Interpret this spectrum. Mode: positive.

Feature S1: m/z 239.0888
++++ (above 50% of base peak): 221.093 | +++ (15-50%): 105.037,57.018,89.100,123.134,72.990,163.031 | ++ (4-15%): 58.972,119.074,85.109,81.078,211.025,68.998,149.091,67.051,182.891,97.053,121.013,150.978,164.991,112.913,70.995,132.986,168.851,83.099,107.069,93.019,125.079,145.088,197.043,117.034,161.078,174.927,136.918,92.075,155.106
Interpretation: Best ion formula, uncertain: C10H16NaO5+. Another ion of the same compound would help confirm this. Much of the strong signal is not assigned to this ion. It comes off at 47 s.

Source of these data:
Species: Homo sapiens
MS platform: Orbitrap Eclipse
Study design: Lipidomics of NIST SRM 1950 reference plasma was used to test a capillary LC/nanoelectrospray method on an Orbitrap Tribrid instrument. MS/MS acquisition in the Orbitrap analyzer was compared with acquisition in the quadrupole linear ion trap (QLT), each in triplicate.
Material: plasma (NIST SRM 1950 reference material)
Method: MS/MS in quadrupole linear ion trap
Project: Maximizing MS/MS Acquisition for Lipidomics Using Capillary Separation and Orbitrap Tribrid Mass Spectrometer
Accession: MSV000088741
